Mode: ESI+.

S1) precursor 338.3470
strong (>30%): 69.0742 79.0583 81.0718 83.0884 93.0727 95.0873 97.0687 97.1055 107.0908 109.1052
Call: No formula scored well. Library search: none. Eluted at 660 s.

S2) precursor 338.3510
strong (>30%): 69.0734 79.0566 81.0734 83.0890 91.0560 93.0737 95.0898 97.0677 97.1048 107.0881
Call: No formula scored well. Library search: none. Eluted at 651 s.

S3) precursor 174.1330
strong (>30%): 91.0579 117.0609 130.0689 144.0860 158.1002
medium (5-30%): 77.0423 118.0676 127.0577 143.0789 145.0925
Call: No formula scored well. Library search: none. Eluted at 647 s.

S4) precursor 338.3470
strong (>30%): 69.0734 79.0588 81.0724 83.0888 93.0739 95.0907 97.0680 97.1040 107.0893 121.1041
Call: No formula scored well. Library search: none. Eluted at 650 s.

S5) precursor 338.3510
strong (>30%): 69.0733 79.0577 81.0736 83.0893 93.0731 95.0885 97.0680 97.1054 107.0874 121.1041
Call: No formula scored well. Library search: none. Eluted at 653 s.

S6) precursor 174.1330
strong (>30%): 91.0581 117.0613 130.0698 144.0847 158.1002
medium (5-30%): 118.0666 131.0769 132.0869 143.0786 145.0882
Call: Tentative formulas, best first: C9H20NS+ (score 0.46, explains 53%). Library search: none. Eluted at 646 s.

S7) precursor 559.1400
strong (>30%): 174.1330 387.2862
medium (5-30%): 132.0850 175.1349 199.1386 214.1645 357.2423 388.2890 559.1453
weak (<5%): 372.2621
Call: Best ion formula, uncertain: C32H24NaO8+. This scan alone may not settle the call. Much of the strong signal is not assigned to this ion. Eluted at 643 s.

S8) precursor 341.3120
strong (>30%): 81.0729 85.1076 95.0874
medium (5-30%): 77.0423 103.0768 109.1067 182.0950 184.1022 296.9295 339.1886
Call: Small ions: 103.0768 C5H11O2+. No formula scored well. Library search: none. Eluted at 665 s.

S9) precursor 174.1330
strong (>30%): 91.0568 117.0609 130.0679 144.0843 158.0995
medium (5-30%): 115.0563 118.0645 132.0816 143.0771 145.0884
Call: No formula scored well. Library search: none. Eluted at 666 s.

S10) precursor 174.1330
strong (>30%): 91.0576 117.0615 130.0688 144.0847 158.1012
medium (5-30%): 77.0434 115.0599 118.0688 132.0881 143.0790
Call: Neutral losses: C4H8 to 118.0688, C3H9N to 115.0599. Tentative formulas, best first: C9H20NS+ (score 0.46, explains 57%). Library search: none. Eluted at 648 s.

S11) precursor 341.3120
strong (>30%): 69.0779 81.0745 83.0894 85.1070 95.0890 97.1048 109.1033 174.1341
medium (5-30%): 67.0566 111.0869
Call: No formula scored well. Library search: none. Eluted at 665 s.

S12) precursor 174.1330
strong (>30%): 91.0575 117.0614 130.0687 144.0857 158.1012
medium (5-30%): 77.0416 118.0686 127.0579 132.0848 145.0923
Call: Neutral losses: C3H6 to 132.0848. Tentative formulas, best first: C9H20NS+ (score 0.48, explains 61%). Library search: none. Eluted at 644 s.

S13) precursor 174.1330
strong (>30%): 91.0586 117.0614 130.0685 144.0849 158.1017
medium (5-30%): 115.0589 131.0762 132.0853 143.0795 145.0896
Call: Neutral losses: C3H6 to 132.0853, C3H9N to 115.0589. No formula scored well. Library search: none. Eluted at 643 s.

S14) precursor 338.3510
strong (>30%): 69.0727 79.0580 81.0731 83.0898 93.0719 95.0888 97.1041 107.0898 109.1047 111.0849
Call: No formula scored well. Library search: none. Eluted at 649 s.

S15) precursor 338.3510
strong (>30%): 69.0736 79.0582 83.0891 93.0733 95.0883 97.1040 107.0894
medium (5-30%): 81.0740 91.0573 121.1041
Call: No formula scored well. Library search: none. Eluted at 648 s.

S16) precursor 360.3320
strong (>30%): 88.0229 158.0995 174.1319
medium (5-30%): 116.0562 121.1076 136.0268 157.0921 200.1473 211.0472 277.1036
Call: No formula scored well. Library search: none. Eluted at 652 s.

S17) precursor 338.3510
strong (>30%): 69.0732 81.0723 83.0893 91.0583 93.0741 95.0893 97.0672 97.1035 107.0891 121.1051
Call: No formula scored well. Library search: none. Eluted at 656 s.

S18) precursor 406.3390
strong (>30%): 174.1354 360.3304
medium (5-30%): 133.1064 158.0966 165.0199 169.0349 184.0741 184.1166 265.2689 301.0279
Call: Small ions: 174.1354 C6H16N5O+. No formula scored well. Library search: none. Eluted at 653 s.

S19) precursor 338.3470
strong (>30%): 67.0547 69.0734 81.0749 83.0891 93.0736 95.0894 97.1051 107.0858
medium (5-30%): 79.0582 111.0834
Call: Small ions: 107.0858 C8H11+, 67.0547 C5H7+. No formula scored well. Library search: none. Eluted at 667 s.

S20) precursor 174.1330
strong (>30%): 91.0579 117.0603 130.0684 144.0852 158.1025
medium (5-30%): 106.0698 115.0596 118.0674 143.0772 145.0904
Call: Neutral losses: C3H9N to 115.0596, C5H8 to 106.0698. No formula scored well. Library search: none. Eluted at 666 s.

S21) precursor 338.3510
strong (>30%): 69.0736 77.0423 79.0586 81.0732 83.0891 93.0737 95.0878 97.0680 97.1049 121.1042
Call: No formula scored well. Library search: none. Eluted at 657 s.

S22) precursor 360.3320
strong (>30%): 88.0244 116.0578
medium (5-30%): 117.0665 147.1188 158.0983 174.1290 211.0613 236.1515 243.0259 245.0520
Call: Small ions: 158.0983 C11H12N+, 117.0665 C4H9N2O2+. No formula scored well. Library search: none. Eluted at 653 s.

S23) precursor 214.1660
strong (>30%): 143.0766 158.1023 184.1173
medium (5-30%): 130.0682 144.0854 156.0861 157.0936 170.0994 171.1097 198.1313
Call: Neutral losses: C4H8 to 158.1023. No formula scored well. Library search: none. Eluted at 652 s.

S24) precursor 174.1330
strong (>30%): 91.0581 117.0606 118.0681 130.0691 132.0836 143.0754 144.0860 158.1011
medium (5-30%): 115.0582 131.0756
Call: Neutral losses: C3H9N to 115.0582. No formula scored well. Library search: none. Eluted at 667 s.

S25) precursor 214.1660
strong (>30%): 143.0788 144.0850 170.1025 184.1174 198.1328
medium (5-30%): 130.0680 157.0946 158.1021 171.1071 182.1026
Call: Neutral losses: C4H8 to 158.1021. No formula scored well. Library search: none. Eluted at 653 s.

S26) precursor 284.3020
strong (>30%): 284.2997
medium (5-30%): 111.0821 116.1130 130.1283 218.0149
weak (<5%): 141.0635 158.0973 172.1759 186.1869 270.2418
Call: No formula scored well. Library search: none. Eluted at 663 s.

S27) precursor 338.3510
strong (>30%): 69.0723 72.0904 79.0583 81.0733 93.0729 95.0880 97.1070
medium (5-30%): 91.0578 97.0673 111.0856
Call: No formula scored well. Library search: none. Eluted at 646 s.

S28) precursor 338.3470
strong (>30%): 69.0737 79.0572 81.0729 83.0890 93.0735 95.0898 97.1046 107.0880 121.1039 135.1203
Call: No formula scored well. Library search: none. Eluted at 650 s.

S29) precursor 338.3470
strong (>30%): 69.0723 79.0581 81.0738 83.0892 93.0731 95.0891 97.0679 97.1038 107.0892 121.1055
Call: No formula scored well. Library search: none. Eluted at 658 s.

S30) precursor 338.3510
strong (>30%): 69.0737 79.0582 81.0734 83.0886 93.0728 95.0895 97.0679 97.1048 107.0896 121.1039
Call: No formula scored well. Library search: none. Eluted at 652 s.

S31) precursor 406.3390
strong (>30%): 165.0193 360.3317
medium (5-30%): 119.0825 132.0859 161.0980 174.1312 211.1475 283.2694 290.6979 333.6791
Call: Neutral losses: CH2O2 to 360.3317. Small ions: 119.0825 C4H11N2O2+. No formula scored well. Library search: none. Eluted at 651 s.

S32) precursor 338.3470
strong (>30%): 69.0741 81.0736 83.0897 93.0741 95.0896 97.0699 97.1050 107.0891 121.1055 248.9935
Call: No formula scored well. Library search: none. Eluted at 666 s.

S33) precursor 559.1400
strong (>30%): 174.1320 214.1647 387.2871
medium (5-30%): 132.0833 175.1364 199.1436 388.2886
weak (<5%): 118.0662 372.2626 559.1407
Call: Best ion formula, uncertain: C32H24NaO8+. This scan alone may not settle the call. Much of the strong signal is not assigned to this ion. Eluted at 643 s.

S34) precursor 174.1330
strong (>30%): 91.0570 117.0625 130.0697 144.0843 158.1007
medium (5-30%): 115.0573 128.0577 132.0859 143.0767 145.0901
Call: Best ion formula, uncertain: C9H20NS+. The call may need more than this one scan. Eluted at 645 s.

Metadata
Organism or sample type: Gaeumannomyces graminis
Acquired on: Xevo G2 Q-Tof
Preparation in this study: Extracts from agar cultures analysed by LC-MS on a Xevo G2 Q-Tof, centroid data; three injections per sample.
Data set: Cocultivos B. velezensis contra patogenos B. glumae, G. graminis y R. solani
